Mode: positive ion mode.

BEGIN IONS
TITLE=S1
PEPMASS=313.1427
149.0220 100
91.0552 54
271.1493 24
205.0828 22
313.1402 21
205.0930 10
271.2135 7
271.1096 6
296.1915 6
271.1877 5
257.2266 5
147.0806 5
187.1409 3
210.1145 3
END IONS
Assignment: Composition C19H21O4+; not identified further. A better scan would help confirm this. Retention 1.3 min.

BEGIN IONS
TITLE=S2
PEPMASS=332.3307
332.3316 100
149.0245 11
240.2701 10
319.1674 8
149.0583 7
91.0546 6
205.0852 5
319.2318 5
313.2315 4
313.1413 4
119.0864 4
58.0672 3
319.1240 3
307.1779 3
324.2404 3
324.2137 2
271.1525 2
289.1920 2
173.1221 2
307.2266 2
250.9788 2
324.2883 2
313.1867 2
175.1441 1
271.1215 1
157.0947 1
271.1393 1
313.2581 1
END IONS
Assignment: Ion formula probably C23H42N+. Retention 1.3 min.

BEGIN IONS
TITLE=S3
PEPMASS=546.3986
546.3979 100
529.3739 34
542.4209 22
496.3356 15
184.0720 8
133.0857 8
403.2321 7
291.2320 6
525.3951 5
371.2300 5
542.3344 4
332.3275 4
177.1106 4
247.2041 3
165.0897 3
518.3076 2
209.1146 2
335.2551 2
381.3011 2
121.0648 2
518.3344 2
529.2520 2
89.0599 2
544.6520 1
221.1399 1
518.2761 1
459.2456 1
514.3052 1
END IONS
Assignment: C29H56NO8+; most likely C29H52O8 as [M+NH4]+. No structure assigned. A better scan would help confirm this. (p = 0.76). Retention 1.4 min.
Peak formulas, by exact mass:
- 121.0648 = C8H9O+
- 165.0897 = C10H13O2+
- 184.0720 = C9H12O4+•
- 247.2041 = C17H27O+
- 291.2320 = C19H31O2+
- 371.2300 = C19H33NO6+•
- 381.3011 = C23H41O4+
- 403.2321 = C20H35O8+
- 496.3356 = C28H48O7+•
- 529.3739 = C29H53O8+ loss of NH3
- 546.3979 = precursor
Structure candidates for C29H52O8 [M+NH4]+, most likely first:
- 0.24 CCCCCCCCCc1ccc(OCCOCCOCCOCCOCCOCCOCCO)cc1
- 0.10 CCCCCCC(C)(C)c1ccc(OCCOCCOCCOCCOCCOCCOCCO)cc1
- 0.66 other

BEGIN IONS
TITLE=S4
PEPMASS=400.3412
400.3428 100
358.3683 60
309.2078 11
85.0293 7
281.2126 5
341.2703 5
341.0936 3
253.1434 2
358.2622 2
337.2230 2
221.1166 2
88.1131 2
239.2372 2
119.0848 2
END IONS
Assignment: Composition C23H46NO4+; not identified further. Retention 1.4 min.

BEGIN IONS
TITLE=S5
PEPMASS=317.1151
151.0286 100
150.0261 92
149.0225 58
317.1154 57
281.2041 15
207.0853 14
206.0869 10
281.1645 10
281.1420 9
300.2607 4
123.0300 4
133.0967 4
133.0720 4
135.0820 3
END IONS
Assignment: Composition C16H22KO4+; not identified further. Some main peaks are unassigned, so the spectrum may be mixed. Retention 1.4 min.

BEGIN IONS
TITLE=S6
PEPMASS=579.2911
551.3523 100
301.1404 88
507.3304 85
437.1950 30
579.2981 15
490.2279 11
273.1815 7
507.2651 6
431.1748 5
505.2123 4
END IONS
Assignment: Ion formula probably C32H44NaO8+. A better scan would help confirm this. Some main peaks are unassigned, so the spectrum may be mixed. Retention 1.5 min.

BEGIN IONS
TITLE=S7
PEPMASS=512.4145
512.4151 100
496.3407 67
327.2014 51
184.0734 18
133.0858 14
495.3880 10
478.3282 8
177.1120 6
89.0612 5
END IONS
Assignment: C26H58NO8+; most likely C26H54O8 as [M+NH4]+. No structure assigned. Class: Organooxygen compounds. (p = 0.98). Retention 1.5 min.
Peak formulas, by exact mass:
- 133.0858 = C6H13O3+
- 177.1120 = C8H17O4+
- 184.0734 = C9H12O4+•
- 327.2014 = C14H31O8+
- 495.3880 = C26H55O8+ loss of NH3
- 512.4151 = precursor
Structure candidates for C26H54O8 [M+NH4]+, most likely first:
- 0.24 Dodecylheptaglycol, CCCCCCCCCCCCOCCOCCOCCOCCOCCOCCOCCO
- 0.04 CCCCCCCCCCC(C)OCCOCCOCCOCCOCCOCCOCCO (in silico)
- 0.04 CCCCCCCC(CCCC)OCCOCCOCCOCCOCCOCCOCCO
- 0.68 other

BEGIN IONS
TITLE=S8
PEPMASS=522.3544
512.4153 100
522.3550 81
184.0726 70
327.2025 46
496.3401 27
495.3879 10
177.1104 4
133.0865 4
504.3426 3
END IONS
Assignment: Composition C26H53NO7P+; not identified further. Retention 1.5 min.

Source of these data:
Method: QTOF positive mode
Run type: pooled QC
Project: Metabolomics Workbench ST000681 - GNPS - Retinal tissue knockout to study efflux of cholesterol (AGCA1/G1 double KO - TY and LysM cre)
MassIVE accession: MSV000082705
